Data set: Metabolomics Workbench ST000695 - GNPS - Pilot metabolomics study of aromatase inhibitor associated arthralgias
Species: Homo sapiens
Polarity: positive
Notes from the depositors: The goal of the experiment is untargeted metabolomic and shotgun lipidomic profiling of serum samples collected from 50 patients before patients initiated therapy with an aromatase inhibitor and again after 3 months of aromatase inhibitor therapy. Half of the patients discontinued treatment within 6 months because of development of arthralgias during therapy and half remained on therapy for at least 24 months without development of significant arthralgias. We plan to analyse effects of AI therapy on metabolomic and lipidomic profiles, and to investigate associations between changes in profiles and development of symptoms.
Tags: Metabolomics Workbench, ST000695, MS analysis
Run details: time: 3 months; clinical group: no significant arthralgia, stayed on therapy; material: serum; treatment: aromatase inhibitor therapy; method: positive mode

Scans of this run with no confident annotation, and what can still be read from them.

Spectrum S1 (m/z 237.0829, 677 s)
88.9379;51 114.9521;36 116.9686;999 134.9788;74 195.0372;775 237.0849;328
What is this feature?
Probably not a sample metabolite as such: calcium adduct ion, CaC8H21O3S+.

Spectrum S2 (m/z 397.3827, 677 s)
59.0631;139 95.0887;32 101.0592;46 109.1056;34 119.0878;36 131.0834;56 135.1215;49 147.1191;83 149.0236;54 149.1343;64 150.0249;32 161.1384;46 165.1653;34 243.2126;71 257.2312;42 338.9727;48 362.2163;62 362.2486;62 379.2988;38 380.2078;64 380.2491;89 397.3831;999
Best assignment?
Small ions: 165.1653 C12H21+.

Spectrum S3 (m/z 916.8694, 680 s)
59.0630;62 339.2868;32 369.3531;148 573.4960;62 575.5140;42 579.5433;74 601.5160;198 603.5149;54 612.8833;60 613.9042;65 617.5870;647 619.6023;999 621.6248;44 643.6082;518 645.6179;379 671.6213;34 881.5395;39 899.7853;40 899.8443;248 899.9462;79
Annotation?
Ion formula probably C59H114NO5+.
Peak assignments: 899.8443 C59H111O5+; 645.6179 C43H81O3+; 643.6082 C43H79O3+; 619.6023 C41H79O3+; 617.5870 C41H77O3+; 369.3531 C27H45+

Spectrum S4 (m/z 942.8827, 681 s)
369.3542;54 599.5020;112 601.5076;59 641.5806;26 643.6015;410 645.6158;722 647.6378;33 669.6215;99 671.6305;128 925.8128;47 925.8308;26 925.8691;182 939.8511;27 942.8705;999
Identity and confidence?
Ion formula probably C61H116NO5+.
Peak assignments: 671.6305 C45H83O3+; 669.6215 C45H81O3+; 647.6378 C43H83O3+; 645.6158 C43H81O3+; 643.6015 C43H79O3+; 369.3542 C27H45+

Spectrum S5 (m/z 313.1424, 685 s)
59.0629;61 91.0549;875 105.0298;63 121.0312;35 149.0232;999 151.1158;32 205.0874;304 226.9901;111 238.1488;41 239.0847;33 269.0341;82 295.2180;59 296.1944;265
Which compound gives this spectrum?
Ranked ion formulas (unconfirmed): C19H21O4+ (score 0.64, explains 46%). Top candidate: [M+H]+ of C19H20O4. Under C19H21O4+: assigned ions: 205.0874 C12H13O3+, 149.0232 C8H5O3+, 91.0549 C7H7+.

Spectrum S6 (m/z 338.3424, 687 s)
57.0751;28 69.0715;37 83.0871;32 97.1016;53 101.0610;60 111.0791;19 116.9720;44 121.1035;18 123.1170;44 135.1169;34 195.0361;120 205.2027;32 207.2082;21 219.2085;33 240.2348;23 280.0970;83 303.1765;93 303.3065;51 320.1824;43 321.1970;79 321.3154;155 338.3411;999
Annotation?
Composition C22H44NO+; not identified further.

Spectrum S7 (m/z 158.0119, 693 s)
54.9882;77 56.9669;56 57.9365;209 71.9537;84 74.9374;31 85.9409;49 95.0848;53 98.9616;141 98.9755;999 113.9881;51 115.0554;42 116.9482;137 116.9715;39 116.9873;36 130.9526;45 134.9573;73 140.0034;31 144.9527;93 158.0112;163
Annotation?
Likely inorganic or metal-containing ion.

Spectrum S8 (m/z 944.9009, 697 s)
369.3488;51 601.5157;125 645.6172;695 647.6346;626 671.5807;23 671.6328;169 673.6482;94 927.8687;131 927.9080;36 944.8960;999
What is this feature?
Ion formula probably C61H118NO5+.
Peak assignments: 944.8960 precursor; 673.6482 C45H85O3+; 671.6328 C45H83O3+; 647.6346 C43H83O3+; 645.6172 C43H81O3+

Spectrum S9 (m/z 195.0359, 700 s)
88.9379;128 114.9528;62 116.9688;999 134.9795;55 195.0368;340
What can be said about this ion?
Likely inorganic or metal-containing ion.

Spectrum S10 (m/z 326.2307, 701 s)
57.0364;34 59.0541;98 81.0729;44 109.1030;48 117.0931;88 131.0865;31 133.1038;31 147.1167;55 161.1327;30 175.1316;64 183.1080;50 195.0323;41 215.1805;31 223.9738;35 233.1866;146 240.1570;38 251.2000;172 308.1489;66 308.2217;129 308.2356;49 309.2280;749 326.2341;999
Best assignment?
Ion formula probably C18H32NO4+. May be an in-source fragment.

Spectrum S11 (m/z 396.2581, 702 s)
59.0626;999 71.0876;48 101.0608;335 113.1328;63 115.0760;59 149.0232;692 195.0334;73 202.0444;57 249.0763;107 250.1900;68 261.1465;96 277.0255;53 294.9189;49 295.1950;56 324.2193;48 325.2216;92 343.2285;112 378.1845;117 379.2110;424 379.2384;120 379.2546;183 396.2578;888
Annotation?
Ion formula probably C18H38NO8+. This ion alone may not settle the call.

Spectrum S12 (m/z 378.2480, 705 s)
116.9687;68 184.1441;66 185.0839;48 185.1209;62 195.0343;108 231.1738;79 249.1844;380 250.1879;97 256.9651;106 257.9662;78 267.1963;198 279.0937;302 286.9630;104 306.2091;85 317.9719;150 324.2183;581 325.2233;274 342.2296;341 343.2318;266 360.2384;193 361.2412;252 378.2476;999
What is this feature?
Ion C18H36NO7+, likely [M+H]+ of C18H35NO7; structure open.
Peak assignments: 378.2476 precursor; 360.2384 C18H34NO6+; 342.2296 C18H32NO5+; 324.2183 C18H30NO4+; 306.2091 C18H28NO3+; 267.1963 C16H27O3+; 249.1844 C16H25O2+; 231.1738 C16H23O+; 185.1209 C13H15N+•

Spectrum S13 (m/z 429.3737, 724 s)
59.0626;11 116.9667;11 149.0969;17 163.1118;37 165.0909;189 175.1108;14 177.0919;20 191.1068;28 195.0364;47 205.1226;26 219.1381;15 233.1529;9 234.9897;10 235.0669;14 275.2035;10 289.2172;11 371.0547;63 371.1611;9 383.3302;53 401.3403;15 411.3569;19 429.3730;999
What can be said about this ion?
Ion C29H49O2+, likely [M+H]+ of C29H48O2; structure open.
Peak assignments: 429.3730 precursor; 401.3403 C27H45O2+; 383.3302 C27H43O+; 289.2172 C19H29O2+; 233.1529 C15H21O2+; 219.1381 C14H19O2+; 205.1226 C13H17O2+; 191.1068 C12H15O2+; 177.0919 C11H13O2+; 165.0909 C10H13O2+; 163.1118 C11H15O+; 149.0969 C10H13O+
Candidates for C29H48O2 [M+H]+, with the chance of each: Cc1c(C)c2c(c(C)c1O)CCC(C)(C=CCC(C)CCCC(C)CCCC(C)C)O2, p=0.25; C=C(C)C(CCC(C)CCCC(C)C)CCC1(C)CCc2c(C)c(O)c(C)c(C)c2O1, p=0.03; something else, p=0.72

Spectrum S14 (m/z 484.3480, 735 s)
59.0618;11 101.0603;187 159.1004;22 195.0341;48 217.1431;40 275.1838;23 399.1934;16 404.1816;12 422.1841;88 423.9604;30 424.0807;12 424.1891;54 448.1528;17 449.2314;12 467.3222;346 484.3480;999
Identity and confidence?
Precursor loses NH3 to 467.3222. Ranked ion formulas (unconfirmed): C27H50NO4S+ (score 0.14, explains 45%).

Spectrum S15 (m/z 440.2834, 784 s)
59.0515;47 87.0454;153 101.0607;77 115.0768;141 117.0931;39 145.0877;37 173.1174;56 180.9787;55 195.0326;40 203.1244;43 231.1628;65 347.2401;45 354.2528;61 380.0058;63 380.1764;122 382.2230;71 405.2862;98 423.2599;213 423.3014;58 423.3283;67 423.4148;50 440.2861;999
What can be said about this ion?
Precursor loses NH3 to 423.2599. Small ions: 115.0768 C6H11O2+, 101.0607 C5H9O2+, 87.0454 C4H7O2+.

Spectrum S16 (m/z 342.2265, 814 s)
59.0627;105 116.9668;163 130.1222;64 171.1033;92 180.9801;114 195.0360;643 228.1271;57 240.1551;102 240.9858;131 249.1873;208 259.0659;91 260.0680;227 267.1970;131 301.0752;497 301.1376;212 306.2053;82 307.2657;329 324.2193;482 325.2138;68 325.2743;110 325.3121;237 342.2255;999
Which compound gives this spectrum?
Precursor loses 2 H2O to 306.2053.

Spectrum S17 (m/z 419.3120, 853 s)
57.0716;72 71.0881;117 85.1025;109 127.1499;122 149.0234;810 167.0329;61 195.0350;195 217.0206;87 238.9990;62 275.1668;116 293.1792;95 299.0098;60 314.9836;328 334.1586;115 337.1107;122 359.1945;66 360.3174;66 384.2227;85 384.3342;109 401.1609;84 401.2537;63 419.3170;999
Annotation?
Likely Diisononyl phthalate, CC(C)CCCCCCOC(=O)c1ccccc1C(=O)OCCCCCCC(C)C or a close isomer (C26H42O4, [M+H]+).

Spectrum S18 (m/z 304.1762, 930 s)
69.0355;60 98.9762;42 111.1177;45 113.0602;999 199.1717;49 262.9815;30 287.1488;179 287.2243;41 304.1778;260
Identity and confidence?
Ion formula probably C14H26NO6+. The call may need more than this one scan.
Peak assignments: 304.1778 precursor; 287.1488 C14H23O6+; 113.0602 C6H9O2+; 111.1177 C8H15+
Candidates for C14H22O6 [M+NH4]+, with the chance of each: C=C(C)C(=O)OCCOCCOCCOC(=O)C(=C)C, p=0.27; something else, p=0.73

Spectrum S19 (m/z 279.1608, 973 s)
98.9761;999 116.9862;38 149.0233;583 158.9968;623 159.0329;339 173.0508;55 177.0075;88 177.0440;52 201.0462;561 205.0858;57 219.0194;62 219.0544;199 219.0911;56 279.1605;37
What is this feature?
Probably not a sample metabolite as such: calcium adduct ion, CaC10H27N2O4+.

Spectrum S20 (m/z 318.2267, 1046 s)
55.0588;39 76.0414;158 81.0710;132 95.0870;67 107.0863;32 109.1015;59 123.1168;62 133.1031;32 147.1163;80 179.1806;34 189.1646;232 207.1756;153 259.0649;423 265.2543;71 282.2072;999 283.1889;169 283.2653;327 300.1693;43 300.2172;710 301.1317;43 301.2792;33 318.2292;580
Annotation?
Ion formula probably C16H32NO5+.
Peak assignments: 318.2292 precursor; 300.2172 C16H30NO4+; 282.2072 C16H28NO3+; 207.1756 C14H23O+; 189.1646 C14H21+; 147.1163 C11H15+; 123.1168 C9H15+; 109.1015 C8H13+; 95.0870 C7H11+; 81.0710 C6H9+

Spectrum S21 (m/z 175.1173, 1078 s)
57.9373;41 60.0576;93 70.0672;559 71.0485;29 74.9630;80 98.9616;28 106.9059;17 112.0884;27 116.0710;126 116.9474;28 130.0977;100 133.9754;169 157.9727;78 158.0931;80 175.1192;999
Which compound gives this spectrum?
Composition C6H15N4O2+; not identified further.

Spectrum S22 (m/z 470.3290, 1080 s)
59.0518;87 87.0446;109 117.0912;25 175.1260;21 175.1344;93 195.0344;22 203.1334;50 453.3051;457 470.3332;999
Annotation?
Precursor loses NH3 to 453.3051. Small ions: 87.0446 C4H7O2+. Ranked ion formulas (unconfirmed): C26H48NO4S+ (score 0.45, explains 81%).
